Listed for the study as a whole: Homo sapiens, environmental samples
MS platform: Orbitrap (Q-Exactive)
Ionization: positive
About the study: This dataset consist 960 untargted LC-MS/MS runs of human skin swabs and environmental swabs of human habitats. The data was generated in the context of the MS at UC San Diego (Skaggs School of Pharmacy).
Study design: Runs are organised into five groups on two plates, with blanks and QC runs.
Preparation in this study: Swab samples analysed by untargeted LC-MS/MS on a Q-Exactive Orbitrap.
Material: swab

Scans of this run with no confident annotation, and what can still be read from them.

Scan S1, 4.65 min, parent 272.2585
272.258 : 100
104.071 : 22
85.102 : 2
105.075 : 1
[M+H]+ of C16H33NO2; probably 2-(Dodecyldimethylammonio)acetate, CCCCCCCCCCCC[N+](C)(C)CC(=O)[O-] or a near isomer. Class: Carboxylic acids and derivatives.
Assigned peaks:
  85.102 = C6H13+
  104.071 = C4H10NO2+
  272.258 = precursor
Candidates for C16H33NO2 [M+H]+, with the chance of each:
  2-(Dodecyldimethylammonio)acetate, CCCCCCCCCCCC[N+](C)(C)CC(=O)[O-], p=0.79
  not listed, p=0.21

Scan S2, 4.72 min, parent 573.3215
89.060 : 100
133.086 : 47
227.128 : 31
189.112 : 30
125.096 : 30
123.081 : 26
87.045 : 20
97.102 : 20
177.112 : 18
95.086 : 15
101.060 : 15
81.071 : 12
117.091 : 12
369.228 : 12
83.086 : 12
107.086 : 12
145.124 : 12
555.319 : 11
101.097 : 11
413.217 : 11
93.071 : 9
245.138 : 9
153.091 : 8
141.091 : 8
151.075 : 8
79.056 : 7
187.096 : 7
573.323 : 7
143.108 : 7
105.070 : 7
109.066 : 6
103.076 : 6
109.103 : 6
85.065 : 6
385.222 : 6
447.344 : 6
By mass alone: 141.091 C8H13O2+, 125.096 C8H13O+, 123.081 C8H11O+, 117.091 C6H13O2+, 107.086 C8H11+, 105.070 C8H9+, 103.076 C5H11O2+, 101.097 C6H13O+, 101.060 C5H9O2+, 97.102 C7H13+, 95.086 C7H11+, 93.071 C7H9+, 89.060 C4H9O2+, 87.045 C4H7O2+, 85.065 C5H9O+, 83.086 C6H11+, 81.071 C6H9+. No formula scored well. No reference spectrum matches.

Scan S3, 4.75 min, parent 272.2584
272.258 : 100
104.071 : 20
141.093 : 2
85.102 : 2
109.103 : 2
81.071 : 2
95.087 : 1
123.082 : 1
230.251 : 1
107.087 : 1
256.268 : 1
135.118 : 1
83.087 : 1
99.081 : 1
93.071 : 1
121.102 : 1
Ion formula C16H34NO2+; adduct and structure open. This scan alone may not settle the call.
Assigned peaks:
  83.087 = C6H11+
  85.102 = C6H13+
  104.071 = C4H10NO2+
  135.118 = C10H15+
  272.258 = precursor

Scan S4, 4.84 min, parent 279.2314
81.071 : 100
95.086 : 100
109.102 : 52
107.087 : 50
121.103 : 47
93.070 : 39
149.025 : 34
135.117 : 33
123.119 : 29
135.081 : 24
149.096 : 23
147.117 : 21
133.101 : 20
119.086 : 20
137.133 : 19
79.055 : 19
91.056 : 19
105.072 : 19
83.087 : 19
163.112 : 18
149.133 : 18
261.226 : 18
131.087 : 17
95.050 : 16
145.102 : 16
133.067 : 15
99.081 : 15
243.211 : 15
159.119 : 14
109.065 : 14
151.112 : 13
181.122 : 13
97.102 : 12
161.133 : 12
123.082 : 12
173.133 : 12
Neutral losses: 2 H2O to 243.211. By mass alone: 163.112 C11H15O+, 161.133 C12H17+, 151.112 C10H15O+, 149.133 C11H17+, 149.096 C10H13O+, 147.117 C11H15+, 137.133 C10H17+, 135.117 C10H15+, 135.081 C9H11O+, 119.086 C9H11+, 109.102 C8H13+, 109.065 C7H9O+, 99.081 C6H11O+, 97.102 C7H13+, 95.086 C7H11+, 95.050 C6H7O+, 93.070 C7H9+, 81.071 C6H9+, 79.055 C6H7+. Candidate ion formulas, none certain: C18H31O2+ (score 0.36, explains 66%). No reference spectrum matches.

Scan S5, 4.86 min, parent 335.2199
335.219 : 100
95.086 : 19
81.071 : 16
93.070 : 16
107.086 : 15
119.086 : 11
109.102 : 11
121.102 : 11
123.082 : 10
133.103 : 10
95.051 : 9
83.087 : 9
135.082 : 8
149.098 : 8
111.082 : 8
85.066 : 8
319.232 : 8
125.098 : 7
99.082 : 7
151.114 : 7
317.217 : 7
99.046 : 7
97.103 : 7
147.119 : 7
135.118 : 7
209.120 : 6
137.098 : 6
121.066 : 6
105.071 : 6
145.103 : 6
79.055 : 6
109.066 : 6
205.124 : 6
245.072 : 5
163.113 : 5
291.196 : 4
By mass alone: 121.102 C9H13+, 119.086 C9H11+, 109.102 C8H13+, 107.086 C8H11+, 95.086 C7H11+, 93.070 C7H9+, 81.071 C6H9+. No formula scored well. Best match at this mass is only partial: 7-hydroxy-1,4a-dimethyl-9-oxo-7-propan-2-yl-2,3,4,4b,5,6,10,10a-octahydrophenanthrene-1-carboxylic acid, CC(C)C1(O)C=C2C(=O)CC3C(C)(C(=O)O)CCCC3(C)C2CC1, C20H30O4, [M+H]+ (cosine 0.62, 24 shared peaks).

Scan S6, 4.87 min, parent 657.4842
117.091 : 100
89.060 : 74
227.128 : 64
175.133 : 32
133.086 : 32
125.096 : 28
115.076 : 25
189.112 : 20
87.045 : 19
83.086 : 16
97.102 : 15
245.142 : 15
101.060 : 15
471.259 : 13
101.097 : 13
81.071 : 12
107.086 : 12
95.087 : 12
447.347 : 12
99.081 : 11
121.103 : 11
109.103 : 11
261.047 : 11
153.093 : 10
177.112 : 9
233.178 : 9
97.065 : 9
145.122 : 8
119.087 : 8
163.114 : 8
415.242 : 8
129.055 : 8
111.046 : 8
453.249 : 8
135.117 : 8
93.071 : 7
By mass alone: 135.117 C10H15+, 129.055 C6H9O3+, 125.096 C8H13O+, 117.091 C6H13O2+, 115.076 C6H11O2+, 107.086 C8H11+, 101.097 C6H13O+, 101.060 C5H9O2+, 99.081 C6H11O+, 97.102 C7H13+, 97.065 C6H9O+, 89.060 C4H9O2+, 87.045 C4H7O2+, 83.086 C6H11+, 81.071 C6H9+. No formula scored well. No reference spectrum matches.

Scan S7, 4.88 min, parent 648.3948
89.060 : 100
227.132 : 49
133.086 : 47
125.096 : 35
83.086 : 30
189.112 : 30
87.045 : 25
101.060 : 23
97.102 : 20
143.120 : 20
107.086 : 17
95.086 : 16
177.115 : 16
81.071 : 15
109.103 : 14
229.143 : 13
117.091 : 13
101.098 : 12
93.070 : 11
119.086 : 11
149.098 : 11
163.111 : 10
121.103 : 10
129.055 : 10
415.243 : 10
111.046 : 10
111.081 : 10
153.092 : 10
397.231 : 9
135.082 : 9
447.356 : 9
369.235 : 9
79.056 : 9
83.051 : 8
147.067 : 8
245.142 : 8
Ion formula probably C32H58NO12+. This scan alone may not settle the call.
Assigned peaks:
  81.071 = C6H9+
  83.086 = C6H11+
  87.045 = C4H7O2+
  89.060 = C4H9O2+
  93.070 = C7H9+
  95.086 = C7H11+
  97.102 = C7H13+
  101.060 = C5H9O2+
  107.086 = C8H11+
  111.081 = C7H11O+
  117.091 = C6H13O2+
  119.086 = C9H11+
  125.096 = C8H13O+
  129.055 = C6H9O3+
  153.092 = C9H13O2+
  163.111 = C11H15O+
  177.115 = C11H15NO+•
  189.112 = C9H17O4+
  227.132 = C15H17NO+•
  229.143 = C12H21O4+

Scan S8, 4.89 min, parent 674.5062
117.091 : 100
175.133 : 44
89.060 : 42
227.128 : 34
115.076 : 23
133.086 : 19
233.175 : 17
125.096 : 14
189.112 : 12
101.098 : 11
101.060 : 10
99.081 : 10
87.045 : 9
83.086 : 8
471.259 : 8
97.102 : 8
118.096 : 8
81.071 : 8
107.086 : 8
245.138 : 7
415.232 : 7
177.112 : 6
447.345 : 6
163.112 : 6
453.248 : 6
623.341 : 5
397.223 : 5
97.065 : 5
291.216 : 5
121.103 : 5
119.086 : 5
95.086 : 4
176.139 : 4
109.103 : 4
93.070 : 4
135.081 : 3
Tentatively PPG (11), CC(O)COC(C)COC(C)COC(C)COC(C)COC(C)COC(C)COC(C)COC(C)COC(C)COC(C)CO (C33H68O12, [M+NH4]+). Class: Organooxygen compounds.
Assigned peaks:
  81.071 = C6H9+
  83.086 = C6H11+
  87.045 = C4H7O2+
  89.060 = C4H9O2+
  95.086 = C7H11+
  97.065 = C6H9O+
  97.102 = C7H13+
  99.081 = C6H11O+
  101.060 = C5H9O2+
  107.086 = C8H11+
  115.076 = C6H11O2+
  117.091 = C6H13O2+
  119.086 = C9H11+
  125.096 = C8H13O+
  163.112 = C11H15O+
  175.133 = C9H19O3+
  177.112 = C8H17O4+
  189.112 = C9H17O4+
  227.128 = C12H19O4+
  233.175 = C12H25O4+
  245.138 = C12H21O5+
  291.216 = C15H31O5+
Candidates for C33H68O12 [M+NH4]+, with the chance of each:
  PPG (11), CC(O)COC(C)COC(C)COC(C)COC(C)COC(C)COC(C)COC(C)COC(C)COC(C)COC(C)CO, p=0.51
  not listed, p=0.49

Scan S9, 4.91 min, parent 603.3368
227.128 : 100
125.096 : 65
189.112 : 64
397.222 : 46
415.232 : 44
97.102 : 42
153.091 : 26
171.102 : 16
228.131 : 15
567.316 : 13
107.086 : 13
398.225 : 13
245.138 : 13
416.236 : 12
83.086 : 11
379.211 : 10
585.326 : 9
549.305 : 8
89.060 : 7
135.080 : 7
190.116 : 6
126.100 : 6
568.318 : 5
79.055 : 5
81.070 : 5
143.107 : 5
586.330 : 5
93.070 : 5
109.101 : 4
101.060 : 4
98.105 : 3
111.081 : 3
Ion formula probably C30H51O12+.
Assigned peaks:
  79.055 = C6H7+
  81.070 = C6H9+
  83.086 = C6H11+
  89.060 = C4H9O2+
  93.070 = C7H9+
  97.102 = C7H13+
  107.086 = C8H11+
  125.096 = C8H13O+
  135.080 = C9H11O+
  143.107 = C8H15O2+
  153.091 = C9H13O2+
  171.102 = C9H15O3+
  189.112 = C9H17O4+
  227.128 = C12H19O4+
  245.138 = C12H21O5+
  379.211 = C21H31O6+
  397.222 = C21H33O7+
  415.232 = C21H35O8+
  549.305 = C30H45O9+
  567.316 = C30H47O10+
  585.326 = C30H49O11+

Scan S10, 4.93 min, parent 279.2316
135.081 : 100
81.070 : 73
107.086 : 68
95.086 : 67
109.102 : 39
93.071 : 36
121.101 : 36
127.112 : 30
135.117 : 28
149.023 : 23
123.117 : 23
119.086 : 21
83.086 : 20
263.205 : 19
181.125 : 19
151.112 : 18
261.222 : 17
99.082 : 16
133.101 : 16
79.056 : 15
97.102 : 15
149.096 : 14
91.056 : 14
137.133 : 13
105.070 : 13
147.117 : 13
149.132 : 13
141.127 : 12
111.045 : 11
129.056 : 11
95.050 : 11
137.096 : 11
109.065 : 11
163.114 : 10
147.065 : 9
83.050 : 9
Neutral losses: H2O to 261.222. Candidate ion formulas, none certain: C18H31O2+ (score 0.87, explains 75%). Under C18H31O2+: fragment formulas: 261.222 C18H29O+, 151.112 C10H15O+, 149.132 C11H17+, 149.096 C10H13O+, 147.117 C11H15+, 141.127 C9H17O+, 137.133 C10H17+, 137.096 C9H13O+, 135.117 C10H15+, 135.081 C9H11O+, 127.112 C8H15O+, 123.117 C9H15+, 121.101 C9H13+, 119.086 C9H11+, 111.045 C6H7O2+, 109.102 C8H13+, 109.065 C7H9O+, 107.086 C8H11+, 105.070 C8H9+, 97.102 C7H13+, 95.086 C7H11+, 95.050 C6H7O+, 83.086 C6H11+, 83.050 C5H7O+, 81.070 C6H9+. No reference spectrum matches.

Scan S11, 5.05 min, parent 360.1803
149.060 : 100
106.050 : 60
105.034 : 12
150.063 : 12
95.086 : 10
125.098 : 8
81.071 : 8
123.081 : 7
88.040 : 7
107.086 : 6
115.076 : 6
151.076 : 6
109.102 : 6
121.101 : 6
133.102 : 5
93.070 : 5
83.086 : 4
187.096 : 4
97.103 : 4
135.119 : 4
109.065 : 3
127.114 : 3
Ion formula probably C20H26NO5+. This scan alone may not settle the call.
Assigned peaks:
  81.071 = C6H9+
  83.086 = C6H11+
  93.070 = C7H9+
  95.086 = C7H11+
  105.034 = C7H5O+
  107.086 = C8H11+
  109.102 = C8H13+
  115.076 = C6H11O2+
  121.101 = C9H13+
  123.081 = C8H11O+
  149.060 = C9H9O2+
  151.076 = C9H11O2+
  187.096 = C9H15O4+

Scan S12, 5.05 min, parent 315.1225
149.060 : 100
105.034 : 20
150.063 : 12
[M+H]+ of C18H18O5; probably Diethylene glycol dibenzoate, O=C(OCCOCCOC(=O)c1ccccc1)c1ccccc1 or a near isomer.
Assigned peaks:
  105.034 = C7H5O+
  149.060 = C9H9O2+
Candidates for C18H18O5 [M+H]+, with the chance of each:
  Diethylene glycol dibenzoate, O=C(OCCOCCOC(=O)c1ccccc1)c1ccccc1, p=0.42
  not listed, p=0.58

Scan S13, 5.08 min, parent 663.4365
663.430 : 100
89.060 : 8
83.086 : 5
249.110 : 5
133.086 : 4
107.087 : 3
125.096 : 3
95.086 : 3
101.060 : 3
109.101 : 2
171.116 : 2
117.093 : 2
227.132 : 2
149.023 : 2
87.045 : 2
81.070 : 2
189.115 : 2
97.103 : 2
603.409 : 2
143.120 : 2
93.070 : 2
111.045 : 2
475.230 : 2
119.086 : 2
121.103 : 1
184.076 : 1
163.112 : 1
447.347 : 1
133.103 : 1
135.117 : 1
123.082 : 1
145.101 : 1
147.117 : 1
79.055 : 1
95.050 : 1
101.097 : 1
By mass alone: 163.112 C11H15O+, 147.117 C11H15+, 145.101 C11H13+, 135.117 C10H15+, 125.096 C8H13O+, 119.086 C9H11+, 111.045 C6H7O2+, 109.101 C8H13+, 101.097 C6H13O+, 101.060 C5H9O2+, 95.086 C7H11+, 95.050 C6H7O+, 93.070 C7H9+, 89.060 C4H9O2+, 87.045 C4H7O2+, 83.086 C6H11+, 81.070 C6H9+, 79.055 C6H7+. No formula scored well. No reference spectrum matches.

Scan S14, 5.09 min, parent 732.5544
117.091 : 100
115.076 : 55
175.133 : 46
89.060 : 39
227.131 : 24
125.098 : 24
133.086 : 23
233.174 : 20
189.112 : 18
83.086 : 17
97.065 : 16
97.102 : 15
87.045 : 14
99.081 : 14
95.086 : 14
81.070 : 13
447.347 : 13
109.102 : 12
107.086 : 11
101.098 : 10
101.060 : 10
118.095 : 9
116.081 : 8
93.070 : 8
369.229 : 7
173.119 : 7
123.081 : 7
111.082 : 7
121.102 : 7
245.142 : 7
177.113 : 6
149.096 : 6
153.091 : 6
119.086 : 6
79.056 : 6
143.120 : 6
Ion formula probably C40H79NO8P+. The call may need more than this one scan.
Assigned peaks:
  81.070 = C6H9+
  83.086 = C6H11+
  87.045 = C4H7O2+
  93.070 = C7H9+
  95.086 = C7H11+
  97.065 = C6H9O+
  97.102 = C7H13+
  99.081 = C6H11O+
  101.060 = C5H9O2+
  107.086 = C8H11+
  109.102 = C8H13+
  115.076 = C6H11O2+
  117.091 = C6H13O2+
  119.086 = C9H11+
  121.102 = C9H13+
  123.081 = C8H11O+
  149.096 = C10H13O+
  153.091 = C9H13O2+
  175.133 = C9H19O3+
  189.112 = C9H17O4+
  227.131 = C15H17NO+•
  233.174 = C12H25O4+

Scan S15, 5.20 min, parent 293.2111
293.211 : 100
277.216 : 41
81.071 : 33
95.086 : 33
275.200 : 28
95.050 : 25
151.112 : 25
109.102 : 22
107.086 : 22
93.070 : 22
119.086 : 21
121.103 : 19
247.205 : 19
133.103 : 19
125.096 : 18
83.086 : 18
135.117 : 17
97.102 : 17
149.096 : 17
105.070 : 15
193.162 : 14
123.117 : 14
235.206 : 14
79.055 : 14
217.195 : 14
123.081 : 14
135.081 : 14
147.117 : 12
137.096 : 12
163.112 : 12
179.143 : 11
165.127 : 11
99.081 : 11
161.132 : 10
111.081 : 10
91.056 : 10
Ion formula C18H29O3+; adduct and structure open. Class: Fatty Acyls.
Assigned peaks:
  79.055 = C6H7+
  81.071 = C6H9+
  83.086 = C6H11+
  93.070 = C7H9+
  95.050 = C6H7O+
  95.086 = C7H11+
  97.102 = C7H13+
  99.081 = C6H11O+
  105.070 = C8H9+
  107.086 = C8H11+
  109.102 = C8H13+
  111.081 = C7H11O+
  119.086 = C9H11+
  123.081 = C8H11O+
  123.117 = C9H15+
  125.096 = C8H13O+
  135.081 = C9H11O+
  135.117 = C10H15+
  137.096 = C9H13O+
  147.117 = C11H15+
  149.096 = C10H13O+
  151.112 = C10H15O+
  161.132 = C12H17+
  163.112 = C11H15O+
  165.127 = C11H17O+
  179.143 = C12H19O+
  217.195 = C16H25+
  235.206 = C16H27O+
  247.205 = C17H27O+
  275.200 = C18H27O2+
  293.211 = precursor
